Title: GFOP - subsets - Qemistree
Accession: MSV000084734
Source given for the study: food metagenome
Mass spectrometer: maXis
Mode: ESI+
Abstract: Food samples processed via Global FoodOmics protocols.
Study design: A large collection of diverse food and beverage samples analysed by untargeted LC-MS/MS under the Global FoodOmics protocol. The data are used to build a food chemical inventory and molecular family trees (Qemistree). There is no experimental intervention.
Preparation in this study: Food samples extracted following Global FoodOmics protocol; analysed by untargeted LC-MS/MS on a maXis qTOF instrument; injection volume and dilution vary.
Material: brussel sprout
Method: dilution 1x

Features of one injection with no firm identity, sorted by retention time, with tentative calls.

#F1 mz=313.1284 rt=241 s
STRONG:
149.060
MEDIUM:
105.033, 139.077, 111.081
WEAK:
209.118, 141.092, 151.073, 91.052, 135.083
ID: Ion C15H21O7+, likely [M+H]+ of C15H20O7; structure open. (p = 0.85).
Fragment ions: 105.033: C7H5O+; 111.081: C7H11O+; 149.060: C9H9O2+; 209.118: C12H17O3+
Chance of each structure for C15H20O7 [M+H]+: 2-[2-[2-(2-benzoyloxyethoxy)ethoxy]ethoxy]acetic acid, O=C(O)COCCOCCOCCOC(=O)c1ccccc1: 19%; something else: 81%

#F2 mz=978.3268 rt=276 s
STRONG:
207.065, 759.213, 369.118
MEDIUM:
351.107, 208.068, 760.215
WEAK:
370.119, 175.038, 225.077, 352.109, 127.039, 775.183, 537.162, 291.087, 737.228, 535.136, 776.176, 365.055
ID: Ion C45H56NO23+, likely [M+NH4]+ of C45H52O23; structure open. Class: Cinnamic acids and derivatives. Another ion of the same compound would help confirm this. (p = 0.89).
Fragment ions: 127.039: C6H7O3+; 175.038: C10H7O3+; 207.065: C11H11O4+; 351.107: C17H19O8+; 369.118: C17H21O9+; 759.213: C36H39O18+

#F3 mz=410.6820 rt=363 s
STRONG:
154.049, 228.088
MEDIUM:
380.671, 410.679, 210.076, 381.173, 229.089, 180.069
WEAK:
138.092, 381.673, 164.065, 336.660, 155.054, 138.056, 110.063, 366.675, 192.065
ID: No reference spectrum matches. Formula: undetermined. Losses from the precursor: CH2O to 380.671. Low-mass fragments fit 138.092 C8H12NO+, 138.056 C7H8NO2+.

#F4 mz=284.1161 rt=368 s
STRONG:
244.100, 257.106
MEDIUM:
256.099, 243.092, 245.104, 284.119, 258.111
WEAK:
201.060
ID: Ion C19H14N3+, likely [M+H]+ of C19H13N3; structure open. (p = 0.89).
Fragment ions: 243.092: C17H11N2+ (loss of C2H3N); 244.100: C17H12N2+•; 256.099: C18H12N2+•; 257.106: C18H13N2+ (loss of HCN); 284.119: C19H14N3+ (precursor)

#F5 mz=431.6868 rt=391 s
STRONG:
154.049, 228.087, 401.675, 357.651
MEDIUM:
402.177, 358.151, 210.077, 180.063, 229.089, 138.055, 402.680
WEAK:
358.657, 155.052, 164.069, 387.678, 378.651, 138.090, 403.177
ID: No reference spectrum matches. Formula: undetermined. Losses from the precursor: CH2O to 401.675. Low-mass fragments fit 138.055 C7H8NO2+.

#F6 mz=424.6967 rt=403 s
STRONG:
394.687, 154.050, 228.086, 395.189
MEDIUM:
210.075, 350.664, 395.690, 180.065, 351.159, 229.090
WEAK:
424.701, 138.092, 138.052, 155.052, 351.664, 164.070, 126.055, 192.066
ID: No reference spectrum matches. Formula: undetermined. Losses from the precursor: CH2O to 394.687. Low-mass fragments fit 138.092 C8H12NO+.

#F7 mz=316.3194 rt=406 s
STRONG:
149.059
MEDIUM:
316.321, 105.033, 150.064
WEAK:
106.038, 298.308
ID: The ion is C19H42NO2+.

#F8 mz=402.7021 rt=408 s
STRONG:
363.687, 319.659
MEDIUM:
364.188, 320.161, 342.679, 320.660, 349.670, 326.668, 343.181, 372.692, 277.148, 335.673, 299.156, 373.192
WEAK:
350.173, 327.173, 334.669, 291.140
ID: Likely inorganic or metal-containing ion. (p = 0.80)

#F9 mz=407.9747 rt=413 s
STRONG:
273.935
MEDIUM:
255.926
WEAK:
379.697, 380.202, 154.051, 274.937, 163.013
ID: Likely inorganic or metal-containing ion. (p = 0.80)

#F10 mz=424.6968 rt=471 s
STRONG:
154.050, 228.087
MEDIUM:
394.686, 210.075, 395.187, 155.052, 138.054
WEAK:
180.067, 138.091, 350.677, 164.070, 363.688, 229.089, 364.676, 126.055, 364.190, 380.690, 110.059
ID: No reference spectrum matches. Formula: undetermined. Losses from the precursor: CH2O to 394.686. Low-mass fragments fit 126.055 C6H8NO2+.

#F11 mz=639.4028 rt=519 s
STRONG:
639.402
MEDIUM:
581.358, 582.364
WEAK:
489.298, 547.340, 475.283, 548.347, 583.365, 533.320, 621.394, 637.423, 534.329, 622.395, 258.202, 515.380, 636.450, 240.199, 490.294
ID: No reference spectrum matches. Candidate ion formulas, none certain: C37H55N2O7+ (82% of fragment height).

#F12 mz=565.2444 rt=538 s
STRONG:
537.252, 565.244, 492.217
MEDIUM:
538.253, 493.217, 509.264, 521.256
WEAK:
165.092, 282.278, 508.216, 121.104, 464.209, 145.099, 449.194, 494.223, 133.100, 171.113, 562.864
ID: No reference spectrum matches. Formula: undetermined. Losses from the precursor: CO2 to 521.256. Low-mass fragments fit 165.092 C10H13O2+.

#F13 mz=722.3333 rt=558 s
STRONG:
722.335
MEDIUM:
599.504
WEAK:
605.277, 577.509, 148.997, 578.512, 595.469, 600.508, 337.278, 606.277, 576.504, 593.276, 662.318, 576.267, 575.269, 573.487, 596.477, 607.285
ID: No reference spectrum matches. Formula: undetermined.

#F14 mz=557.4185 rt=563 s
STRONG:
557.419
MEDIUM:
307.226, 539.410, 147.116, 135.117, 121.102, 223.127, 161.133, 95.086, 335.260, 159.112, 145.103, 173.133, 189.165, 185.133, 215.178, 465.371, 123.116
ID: Tentative composition C35H57O5+.

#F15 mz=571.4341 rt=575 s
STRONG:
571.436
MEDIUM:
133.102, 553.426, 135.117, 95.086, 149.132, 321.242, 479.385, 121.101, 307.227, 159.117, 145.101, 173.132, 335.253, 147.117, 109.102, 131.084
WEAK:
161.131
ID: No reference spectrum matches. Formula: undetermined. Low-mass fragments fit 173.132 C13H17+, 159.117 C12H15+, 149.132 C11H17+, 147.117 C11H15+, 145.101 C11H13+, 135.117 C10H15+, 133.102 C10H13+, 121.101 C9H13+, 109.102 C8H13+, 95.086 C7H11+.
